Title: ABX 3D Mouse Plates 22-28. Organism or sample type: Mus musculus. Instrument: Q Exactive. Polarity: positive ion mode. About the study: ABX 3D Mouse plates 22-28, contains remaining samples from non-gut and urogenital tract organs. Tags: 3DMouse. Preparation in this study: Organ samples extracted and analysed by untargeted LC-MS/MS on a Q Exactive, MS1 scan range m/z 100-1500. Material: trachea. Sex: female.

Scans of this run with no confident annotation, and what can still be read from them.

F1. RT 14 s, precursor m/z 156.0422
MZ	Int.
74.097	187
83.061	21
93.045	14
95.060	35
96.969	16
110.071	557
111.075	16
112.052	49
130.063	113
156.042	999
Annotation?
Likely inorganic or metal-containing ion. A better scan would help confirm this. (p = 0.78)

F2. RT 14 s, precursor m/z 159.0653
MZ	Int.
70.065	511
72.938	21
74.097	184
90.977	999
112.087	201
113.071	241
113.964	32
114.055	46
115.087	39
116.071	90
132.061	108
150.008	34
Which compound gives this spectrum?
By mass alone: 113.071 C5H9N2O+. No confident formula. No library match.

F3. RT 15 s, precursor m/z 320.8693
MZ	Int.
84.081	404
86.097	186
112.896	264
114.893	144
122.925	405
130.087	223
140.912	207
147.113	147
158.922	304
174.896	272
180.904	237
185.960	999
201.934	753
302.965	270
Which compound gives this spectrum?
Likely inorganic or metal-containing ion. (p = 0.80)

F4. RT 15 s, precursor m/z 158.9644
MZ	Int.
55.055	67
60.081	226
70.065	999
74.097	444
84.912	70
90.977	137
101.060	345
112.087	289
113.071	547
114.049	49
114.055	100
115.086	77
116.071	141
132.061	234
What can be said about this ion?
No confident formula. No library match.

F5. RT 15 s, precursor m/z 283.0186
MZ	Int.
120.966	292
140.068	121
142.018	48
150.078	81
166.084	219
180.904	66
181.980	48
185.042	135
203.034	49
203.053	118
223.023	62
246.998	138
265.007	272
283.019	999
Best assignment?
Likely formula C6H13O9P ([M+Na]+, ion C6H13NaO9P+).

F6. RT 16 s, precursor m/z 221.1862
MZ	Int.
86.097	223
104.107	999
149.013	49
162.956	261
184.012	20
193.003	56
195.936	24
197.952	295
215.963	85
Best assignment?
By mass alone: 104.107 C5H14NO+, 86.097 C5H12N+. No confident formula. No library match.

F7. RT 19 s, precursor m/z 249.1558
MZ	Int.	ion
60.081	159	C3H10N+
74.060	32
84.081	37
85.029	999	C4H5O2+
86.032	49
103.039	191	C4H7O3+
118.086	434	C5H12NO2+
120.066	38
144.102	34
145.050	34
154.942	36
172.952	80
189.076	149
249.153	145
Best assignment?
Tentative composition C9H21N4O4+. Another ion of the same compound would help confirm this. (p = 0.55)

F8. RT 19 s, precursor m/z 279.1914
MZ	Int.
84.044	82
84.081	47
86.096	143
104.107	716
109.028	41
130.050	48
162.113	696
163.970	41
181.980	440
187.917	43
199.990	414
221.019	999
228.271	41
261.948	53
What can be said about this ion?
Ion formula C12H27N2O5+; adduct and structure open. Another ion of the same compound would help confirm this. Some main peaks are unassigned, so the spectrum may be mixed.

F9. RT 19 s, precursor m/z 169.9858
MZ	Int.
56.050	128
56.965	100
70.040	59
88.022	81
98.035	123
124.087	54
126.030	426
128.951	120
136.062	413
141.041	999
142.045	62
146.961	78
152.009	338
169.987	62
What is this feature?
Likely inorganic or metal-containing ion. A better scan would help confirm this. (p = 0.78)

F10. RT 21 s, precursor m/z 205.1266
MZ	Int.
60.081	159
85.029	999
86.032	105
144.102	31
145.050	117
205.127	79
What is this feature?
Ion formula C9H18NO4+; adduct and structure open. What was isolated is the M+1 isotope of that ion. (p = 0.98)

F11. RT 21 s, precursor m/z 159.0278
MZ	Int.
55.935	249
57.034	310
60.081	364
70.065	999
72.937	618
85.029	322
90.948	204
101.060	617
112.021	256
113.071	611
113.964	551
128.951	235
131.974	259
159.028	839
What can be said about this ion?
Likely inorganic or metal-containing ion. A better scan would help confirm this. (p = 0.78)

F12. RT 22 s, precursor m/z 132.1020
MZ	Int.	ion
69.070	23
72.937	43
86.097	999	C5H12N+ loss of CH2O2
87.026	21
87.100	30
90.055	473	C3H8NO2+ loss of C3H6
113.964	25
132.102	22	C6H14NO2+ (precursor)
What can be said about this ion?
Tentatively Leucine, CC(C)CC(N)C(=O)O or a related isomer (C6H13NO2, [M+H]+). (p = 0.55).
Chance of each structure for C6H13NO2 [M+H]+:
  Leucine, CC(C)CC(N)C(=O)O: 0.55
  Isoleucine, CCC(C)C(N)C(=O)O: 0.06
  other: 0.39

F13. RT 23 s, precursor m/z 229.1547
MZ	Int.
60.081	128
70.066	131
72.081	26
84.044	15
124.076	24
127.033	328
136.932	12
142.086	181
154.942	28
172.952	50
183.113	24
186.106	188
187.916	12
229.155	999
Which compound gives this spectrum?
Ion formula C11H21N2O3+; adduct and structure open. A better scan would help confirm this.

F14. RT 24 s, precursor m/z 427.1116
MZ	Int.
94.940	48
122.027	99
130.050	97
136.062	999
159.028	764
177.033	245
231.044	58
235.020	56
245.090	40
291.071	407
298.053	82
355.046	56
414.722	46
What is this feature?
By mass alone: 136.062 C5H6N5+, 130.050 C5H8NO3+. No confident formula. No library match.

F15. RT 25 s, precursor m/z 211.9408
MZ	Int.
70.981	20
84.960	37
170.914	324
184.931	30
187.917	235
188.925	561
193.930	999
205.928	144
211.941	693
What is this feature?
Likely inorganic or metal-containing ion. (p = 0.80)

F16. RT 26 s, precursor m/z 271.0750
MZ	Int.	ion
70.066	95	C4H8N+
134.060	82	C8H8NO+
152.071	999	C8H10NO2+
175.119	84
176.095	68
193.832	63
219.077	124	C11H11N2O3+ loss of H4OS
227.085	106	C10H15N2O2S+ loss of CO2
252.920	69
271.076	369	C11H15N2O4S+ (precursor)
Best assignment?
Tentative composition C11H15N2O4S+. (p = 0.72).
Chance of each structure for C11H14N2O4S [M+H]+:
  Cc1ncc(CO)c(C2NC(C(=O)O)CS2)c1O: 0.33
  other: 0.67

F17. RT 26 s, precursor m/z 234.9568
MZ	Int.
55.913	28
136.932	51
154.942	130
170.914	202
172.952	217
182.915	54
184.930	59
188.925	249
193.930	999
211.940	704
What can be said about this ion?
Likely inorganic or metal-containing ion. (p = 0.80)

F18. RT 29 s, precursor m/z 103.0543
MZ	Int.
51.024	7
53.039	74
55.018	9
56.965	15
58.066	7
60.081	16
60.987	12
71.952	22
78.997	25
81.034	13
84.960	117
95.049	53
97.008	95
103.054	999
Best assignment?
Ion formula C8H7+; adduct and structure open. A better scan would help confirm this.

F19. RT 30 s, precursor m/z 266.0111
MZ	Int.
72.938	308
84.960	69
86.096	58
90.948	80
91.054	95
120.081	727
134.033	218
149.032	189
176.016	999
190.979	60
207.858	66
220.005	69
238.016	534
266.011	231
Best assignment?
Probably not a sample metabolite as such: iron adduct ion, FeC10H12NO4+. A better scan would help confirm this. (p = 0.72)

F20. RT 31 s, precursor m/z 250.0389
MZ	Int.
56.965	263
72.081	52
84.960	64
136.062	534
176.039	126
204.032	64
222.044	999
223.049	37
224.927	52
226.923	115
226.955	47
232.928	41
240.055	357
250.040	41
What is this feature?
Precursor loses CO to 222.044, C2H2O3 to 176.039. By mass alone: 136.062 C5H6N5+, 72.081 C4H10N+. No confident formula. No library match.

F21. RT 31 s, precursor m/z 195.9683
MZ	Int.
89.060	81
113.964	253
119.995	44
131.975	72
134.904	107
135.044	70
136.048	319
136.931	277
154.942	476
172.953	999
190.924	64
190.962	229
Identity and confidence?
Likely inorganic or metal-containing ion. (p = 0.80)

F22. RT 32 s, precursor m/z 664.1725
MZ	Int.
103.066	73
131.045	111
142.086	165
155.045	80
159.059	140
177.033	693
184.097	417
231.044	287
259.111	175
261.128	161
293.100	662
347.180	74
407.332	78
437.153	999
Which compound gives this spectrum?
By mass alone: 155.045 C6H7N2O3+, 142.086 C7H12NO2+. No confident formula. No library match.

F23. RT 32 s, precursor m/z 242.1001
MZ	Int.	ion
83.060	9
112.037	81	C3H7NNaO2+
153.052	104	C6H10NaO3+ loss of C3H7NO2
224.089	111	C9H15NNaO4+ loss of H2O
242.100	999	C9H17NNaO5+ (precursor)
What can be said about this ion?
[M+Na]+ of C9H17NO5, probably pantothenic acid, CC(C)(CO)C(O)C(=O)NCCC(=O)O. (p = 0.85).
Chance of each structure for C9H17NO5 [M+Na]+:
  pantothenic acid, CC(C)(CO)C(O)C(=O)NCCC(=O)O: 0.85
  other: 0.15

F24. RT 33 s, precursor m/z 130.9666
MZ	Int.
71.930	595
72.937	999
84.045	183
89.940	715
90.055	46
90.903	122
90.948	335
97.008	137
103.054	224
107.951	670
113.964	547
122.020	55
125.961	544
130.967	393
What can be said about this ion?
Probably not a sample metabolite as such: iron adduct ion, FeC2H5NO2+. (p = 0.97)

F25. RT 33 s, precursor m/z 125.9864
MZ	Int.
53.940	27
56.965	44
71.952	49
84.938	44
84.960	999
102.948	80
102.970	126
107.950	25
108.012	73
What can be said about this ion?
Likely inorganic or metal-containing ion. (p = 0.80)

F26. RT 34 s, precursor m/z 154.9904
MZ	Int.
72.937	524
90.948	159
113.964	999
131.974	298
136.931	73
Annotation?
Likely inorganic or metal-containing ion. (p = 0.80)

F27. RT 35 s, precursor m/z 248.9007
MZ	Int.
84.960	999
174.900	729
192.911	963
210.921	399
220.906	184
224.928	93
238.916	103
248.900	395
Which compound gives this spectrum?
Likely inorganic or metal-containing ion. (p = 0.80)

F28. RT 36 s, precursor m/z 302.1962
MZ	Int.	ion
62.060	29
81.070	96	C6H9+
84.081	28
101.978	28
102.091	999	C5H12NO+
123.117	241	C9H15+
302.196	539	C15H28NO5+ (precursor)
Which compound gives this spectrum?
[M+H]+ of C15H27NO5; best candidate, uncertain: CC1(C)CC(OC(=O)CCC(=O)O)CC(C)(C)N1CCO. (p = 0.65).
Chance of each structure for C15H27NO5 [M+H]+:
  CC1(C)CC(OC(=O)CCC(=O)O)CC(C)(C)N1CCO: 0.65
  CC1(C)CC(O)CC(C)(C)N1CCOC(=O)CCC(=O)O: 0.05
  CCON1C(C)(C)CC(OC(=O)CCC(=O)O)CC1(C)C: 0.04
  CC(O)N1C(C)(C)CC(OC(=O)CCC(=O)O)CC1(C)C: 0.03
  other: 0.23

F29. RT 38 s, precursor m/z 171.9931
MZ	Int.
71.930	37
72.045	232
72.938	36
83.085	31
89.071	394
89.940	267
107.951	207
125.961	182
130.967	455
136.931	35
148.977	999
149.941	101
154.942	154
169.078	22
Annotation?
Likely inorganic or metal-containing ion. (p = 0.80)
